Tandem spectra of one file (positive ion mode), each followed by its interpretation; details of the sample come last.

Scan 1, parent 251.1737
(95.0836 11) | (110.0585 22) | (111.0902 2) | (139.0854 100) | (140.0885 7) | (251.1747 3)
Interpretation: Tentative composition C14H23N2O2+. It comes off at 398 s.
Ranked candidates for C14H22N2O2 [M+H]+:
- 24% Pyrrolizixenamide D, CC(C)CCCC(=O)NC1=CC(=O)C2CCCN12
- 15% Pyrrolizixenamide B, CCCCCCC(=O)NC1=CC(=O)C2CCCN12
- 3% CCC(C)CCC(=O)NC1=CC(=O)C2CCCN12 (in silico)
- 58% none of these
Peaks:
- 95.0836 C7H11+
- 110.0585 C6H8NO+
- 139.0854 C7H11N2O+
- 251.1747 precursor

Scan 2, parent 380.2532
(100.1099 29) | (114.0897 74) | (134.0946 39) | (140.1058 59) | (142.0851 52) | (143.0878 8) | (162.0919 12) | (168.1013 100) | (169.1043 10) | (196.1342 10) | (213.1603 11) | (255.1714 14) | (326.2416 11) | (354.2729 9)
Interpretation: Fragments with one fitting formula: 100.1099 C6H14N+. Formula: undetermined. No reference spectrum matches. It comes off at 448 s.

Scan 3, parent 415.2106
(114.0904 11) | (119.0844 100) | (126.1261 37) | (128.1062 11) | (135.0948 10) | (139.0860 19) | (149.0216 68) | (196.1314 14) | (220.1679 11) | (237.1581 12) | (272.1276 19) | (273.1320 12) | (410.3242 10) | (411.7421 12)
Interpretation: Ion C24H31O6+, likely [M+H]+ of C24H30O6; structure open. This scan alone may not settle the call. It comes off at 509 s.
Peaks:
- 119.0844 C9H11+
- 149.0216 C8H5O3+
- 273.1320 C13H21O6+

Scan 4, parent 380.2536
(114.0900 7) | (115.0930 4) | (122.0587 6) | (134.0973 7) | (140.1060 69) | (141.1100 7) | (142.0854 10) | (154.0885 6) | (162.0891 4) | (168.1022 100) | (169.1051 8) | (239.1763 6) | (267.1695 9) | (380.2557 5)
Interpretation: Tentative composition C20H34N3O4+. It comes off at 471 s.
Peaks:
- 114.0900 C6H12NO+
- 122.0587 C7H8NO+
- 140.1060 C8H14NO+
- 142.0854 C7H12NO2+
- 162.0891 C10H12NO+
- 168.1022 C9H14NO2+
- 239.1763 C18H23+

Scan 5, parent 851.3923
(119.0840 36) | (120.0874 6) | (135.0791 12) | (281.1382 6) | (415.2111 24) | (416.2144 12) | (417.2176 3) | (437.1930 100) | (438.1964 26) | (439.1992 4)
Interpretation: Tentative composition C48H60NaO12+. This scan alone may not settle the call. It comes off at 529 s.
Peaks:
- 119.0840 C9H11+
- 135.0791 C9H11O+
- 281.1382 C15H21O5+

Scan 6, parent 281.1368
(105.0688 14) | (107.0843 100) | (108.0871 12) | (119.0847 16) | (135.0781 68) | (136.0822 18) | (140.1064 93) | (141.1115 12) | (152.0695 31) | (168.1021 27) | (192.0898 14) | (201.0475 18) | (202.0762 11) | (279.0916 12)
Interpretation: Tentative composition C15H21O5+. Much of the strong signal is not assigned to this ion. It comes off at 531 s.

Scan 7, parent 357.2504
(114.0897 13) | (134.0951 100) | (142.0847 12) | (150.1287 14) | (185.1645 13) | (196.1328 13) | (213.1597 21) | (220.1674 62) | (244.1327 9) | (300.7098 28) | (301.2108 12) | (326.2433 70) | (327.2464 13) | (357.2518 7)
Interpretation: Formula candidates: C22H33N2O2+, score 0.26. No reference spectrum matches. It comes off at 408 s.

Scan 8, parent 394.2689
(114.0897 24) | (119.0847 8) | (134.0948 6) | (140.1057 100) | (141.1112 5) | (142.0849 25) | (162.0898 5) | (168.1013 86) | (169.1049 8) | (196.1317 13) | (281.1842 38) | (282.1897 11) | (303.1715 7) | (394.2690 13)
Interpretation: Tentative composition C21H36N3O4+. It comes off at 531 s.
Peaks:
- 114.0897 C6H12NO+
- 119.0847 C9H11+
- 134.0948 C9H12N+
- 140.1057 C8H14NO+
- 142.0849 C7H12NO2+
- 162.0898 C10H12NO+
- 168.1013 C9H14NO2+
- 196.1317 C11H18NO2+
- 394.2690 precursor

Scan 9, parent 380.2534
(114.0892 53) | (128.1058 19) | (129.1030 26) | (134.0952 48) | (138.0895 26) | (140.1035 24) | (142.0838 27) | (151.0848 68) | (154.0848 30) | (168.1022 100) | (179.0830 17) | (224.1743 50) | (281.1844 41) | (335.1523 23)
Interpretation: Formula candidates: C20H34N3O4+, score 0.25. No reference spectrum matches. It comes off at 418 s.

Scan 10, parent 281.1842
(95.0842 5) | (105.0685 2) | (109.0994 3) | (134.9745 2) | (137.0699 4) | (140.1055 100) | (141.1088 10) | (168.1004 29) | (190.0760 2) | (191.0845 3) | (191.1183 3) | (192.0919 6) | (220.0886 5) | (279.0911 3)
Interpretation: Tentative composition C15H25N2O3+. It comes off at 456 s.
Peaks:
- 95.0842 C7H11+
- 140.1055 C8H14NO+
- 168.1004 C9H14NO2+

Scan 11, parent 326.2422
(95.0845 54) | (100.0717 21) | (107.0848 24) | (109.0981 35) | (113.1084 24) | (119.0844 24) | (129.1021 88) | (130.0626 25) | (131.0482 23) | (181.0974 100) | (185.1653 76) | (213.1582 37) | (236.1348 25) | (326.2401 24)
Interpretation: Formula: undetermined. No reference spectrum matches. It comes off at 387 s.

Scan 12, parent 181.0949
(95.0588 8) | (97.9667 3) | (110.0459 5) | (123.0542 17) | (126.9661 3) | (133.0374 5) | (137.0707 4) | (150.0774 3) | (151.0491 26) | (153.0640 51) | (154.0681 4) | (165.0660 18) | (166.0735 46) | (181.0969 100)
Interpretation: Losses from the precursor: C2H4 to 153.0640. Formula candidates: C9H13N2O2+, score 0.87. The first would be C9H12N2O2 as [M+H]+. If C9H13N2O2+: fragments: 165.0660 C8H9N2O2+, 153.0640 C7H9N2O2+, 151.0491 C7H7N2O2+, 137.0707 C7H9N2O+, 133.0374 C7H5N2O+, 123.0542 C6H7N2O+, 95.0588 C5H7N2+. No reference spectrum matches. It comes off at 416 s.

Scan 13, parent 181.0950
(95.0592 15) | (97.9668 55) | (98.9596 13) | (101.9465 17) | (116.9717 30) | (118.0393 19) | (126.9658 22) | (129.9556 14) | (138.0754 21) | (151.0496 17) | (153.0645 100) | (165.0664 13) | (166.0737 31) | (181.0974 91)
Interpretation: Tentative composition C9H13N2O2+. This spectrum alone may not be enough to confirm it. It comes off at 458 s.

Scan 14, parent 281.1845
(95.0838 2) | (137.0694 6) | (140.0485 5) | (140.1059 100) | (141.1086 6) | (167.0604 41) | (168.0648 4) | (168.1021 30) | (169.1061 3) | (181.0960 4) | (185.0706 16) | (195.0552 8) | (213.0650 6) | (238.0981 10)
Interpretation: Tentative composition C15H25N2O3+. It comes off at 429 s.
Peaks:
- 137.0694 C7H9N2O+
- 140.0485 C10H6N+
- 140.1059 C8H14NO+
- 168.1021 C9H14NO2+
- 181.0960 C9H13N2O2+

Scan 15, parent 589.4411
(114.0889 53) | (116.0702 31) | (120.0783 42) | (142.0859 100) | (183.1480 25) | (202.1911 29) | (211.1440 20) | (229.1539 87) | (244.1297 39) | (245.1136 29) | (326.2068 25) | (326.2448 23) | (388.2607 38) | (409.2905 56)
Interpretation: Fragments with one fitting formula: 116.0702 C5H10NO2+. Formula: undetermined. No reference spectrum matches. It comes off at 391 s.

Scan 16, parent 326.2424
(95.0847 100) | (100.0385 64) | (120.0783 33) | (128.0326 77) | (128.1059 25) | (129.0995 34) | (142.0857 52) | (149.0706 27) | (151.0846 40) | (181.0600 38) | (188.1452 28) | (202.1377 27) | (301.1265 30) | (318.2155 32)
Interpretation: Formula candidates: C15H37NO4P+, score 0.11. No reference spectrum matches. It comes off at 426 s.

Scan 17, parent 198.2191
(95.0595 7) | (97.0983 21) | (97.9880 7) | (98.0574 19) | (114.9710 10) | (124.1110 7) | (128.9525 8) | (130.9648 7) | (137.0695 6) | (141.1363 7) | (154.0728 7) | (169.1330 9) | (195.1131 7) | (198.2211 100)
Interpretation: Tentative composition C13H28N+. This scan alone may not settle the call. It comes off at 489 s.

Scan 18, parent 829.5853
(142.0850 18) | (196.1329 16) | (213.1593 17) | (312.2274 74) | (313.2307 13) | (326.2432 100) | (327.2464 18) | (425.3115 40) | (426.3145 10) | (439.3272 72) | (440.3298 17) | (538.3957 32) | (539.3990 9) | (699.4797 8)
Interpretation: Ion C44H77N8O7+, likely [M+H]+ of C44H76N8O7; structure open. Likely class: Carboxylic acids and derivatives. It comes off at 437 s.
Peaks:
- 142.0850 C7H12NO2+
- 196.1329 C11H18NO2+

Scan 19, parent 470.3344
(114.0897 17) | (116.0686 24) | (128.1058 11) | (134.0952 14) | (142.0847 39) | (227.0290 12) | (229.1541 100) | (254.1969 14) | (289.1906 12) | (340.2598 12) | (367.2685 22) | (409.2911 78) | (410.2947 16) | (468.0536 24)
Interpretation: Fragments with one fitting formula: 116.0686 C5H10NO2+. Formula: undetermined. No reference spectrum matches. It comes off at 427 s.

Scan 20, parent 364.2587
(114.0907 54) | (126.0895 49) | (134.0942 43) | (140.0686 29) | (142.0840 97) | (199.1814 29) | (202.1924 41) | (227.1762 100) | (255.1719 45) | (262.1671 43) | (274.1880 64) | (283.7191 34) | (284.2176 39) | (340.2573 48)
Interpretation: Formula candidates: C20H34N3O3+, score 0.26. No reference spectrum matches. It comes off at 498 s.

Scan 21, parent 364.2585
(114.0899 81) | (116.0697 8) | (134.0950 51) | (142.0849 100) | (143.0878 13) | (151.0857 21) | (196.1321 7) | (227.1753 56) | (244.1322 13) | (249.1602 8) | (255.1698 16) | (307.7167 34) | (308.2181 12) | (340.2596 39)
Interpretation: Fragments with one fitting formula: 116.0697 C5H10NO2+. Formula candidates: C20H34N3O3+, score 0.44; C18H39NO4P+, score 0.12. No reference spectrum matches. It comes off at 426 s.

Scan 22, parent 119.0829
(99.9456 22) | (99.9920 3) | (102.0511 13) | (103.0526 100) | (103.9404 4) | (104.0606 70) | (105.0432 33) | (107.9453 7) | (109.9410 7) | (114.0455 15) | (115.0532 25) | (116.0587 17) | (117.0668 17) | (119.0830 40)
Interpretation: Tentative composition C9H11+. It comes off at 528 s.
Peaks:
- 103.0526 C8H7+
- 119.0830 precursor

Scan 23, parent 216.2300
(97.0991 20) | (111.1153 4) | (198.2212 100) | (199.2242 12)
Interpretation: Ion C13H30NO+, likely [M+H]+ of C13H29NO; structure open. This scan alone may not settle the call. It comes off at 490 s.
Peaks:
- 97.0991 C7H13+
- 198.2212 C13H28N+

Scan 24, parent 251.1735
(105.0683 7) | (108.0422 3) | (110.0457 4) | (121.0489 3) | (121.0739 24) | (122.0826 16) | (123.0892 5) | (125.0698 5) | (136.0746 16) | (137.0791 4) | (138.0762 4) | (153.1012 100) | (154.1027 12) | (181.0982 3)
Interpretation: Ion C14H23N2O2+, likely [M+H]+ of C14H22N2O2; structure open. It comes off at 492 s.
Peaks:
- 105.0683 C8H9+
- 121.0739 C7H9N2+
- 123.0892 C7H11N2+
- 125.0698 C6H9N2O+
- 136.0746 C8H10NO+
- 153.1012 C8H13N2O+

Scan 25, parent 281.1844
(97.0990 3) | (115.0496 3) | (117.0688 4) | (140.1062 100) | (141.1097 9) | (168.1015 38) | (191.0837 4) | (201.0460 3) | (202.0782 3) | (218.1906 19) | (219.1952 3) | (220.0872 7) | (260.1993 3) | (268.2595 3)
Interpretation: Ion C15H25N2O3+, likely [M+H]+ of C15H24N2O3; structure open. It comes off at 502 s.
Peaks:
- 140.1062 C8H14NO+
- 168.1015 C9H14NO2+

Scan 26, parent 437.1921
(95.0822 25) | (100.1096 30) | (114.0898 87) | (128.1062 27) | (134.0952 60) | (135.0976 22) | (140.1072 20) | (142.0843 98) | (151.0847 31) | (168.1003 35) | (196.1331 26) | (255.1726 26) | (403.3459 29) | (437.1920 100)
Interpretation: Tentative composition C24H30NaO6+. This scan alone may not settle the call. Much of the strong signal is not assigned to this ion. It comes off at 510 s.

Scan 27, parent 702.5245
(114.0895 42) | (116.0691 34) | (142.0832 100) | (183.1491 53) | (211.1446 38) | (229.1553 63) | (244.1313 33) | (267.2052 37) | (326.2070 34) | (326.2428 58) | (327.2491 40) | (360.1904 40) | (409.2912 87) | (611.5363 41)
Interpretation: Fragments with one fitting formula: 116.0691 C5H10NO2+. Formula candidates: C42H72NO7+, score 0.32. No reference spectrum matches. It comes off at 425 s.

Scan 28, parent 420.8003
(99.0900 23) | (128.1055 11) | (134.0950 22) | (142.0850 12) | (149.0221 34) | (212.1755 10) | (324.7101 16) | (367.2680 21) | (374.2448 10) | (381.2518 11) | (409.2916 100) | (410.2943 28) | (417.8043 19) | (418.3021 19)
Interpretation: Fragments with one fitting formula: 99.0900 C5H11N2+. Formula: undetermined. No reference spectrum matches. It comes off at 406 s.

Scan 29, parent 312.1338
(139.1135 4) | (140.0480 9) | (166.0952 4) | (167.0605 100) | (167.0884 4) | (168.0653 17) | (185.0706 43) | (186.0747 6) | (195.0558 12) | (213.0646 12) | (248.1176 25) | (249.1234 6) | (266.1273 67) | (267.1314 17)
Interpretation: Tentatively CC(C)C(NC(=O)c1cc2c(cn1)[nH]c1ccccc12)C(=O)O (C17H17N3O3, [M+H]+). It comes off at 500 s.
Ranked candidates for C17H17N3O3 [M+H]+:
- 55% CC(C)C(NC(=O)c1cc2c(cn1)[nH]c1ccccc12)C(=O)O
- 5% CC(C)C(NC(=O)c1nccc2c1[nH]c1ccccc12)C(=O)O (in silico)
- 40% none of these
Peaks:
- 140.0480 C10H6N+
- 167.0605 C11H7N2+
- 185.0706 C11H9N2O+
- 213.0646 C12H9N2O2+
- 248.1176 C16H14N3+
- 266.1273 C16H16N3O+

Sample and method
Organism: Xenorhabdus
Instrument: impact
Preparation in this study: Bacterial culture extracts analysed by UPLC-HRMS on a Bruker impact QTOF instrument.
Title: Xenorhabdus Photorhabdus GoetheUni
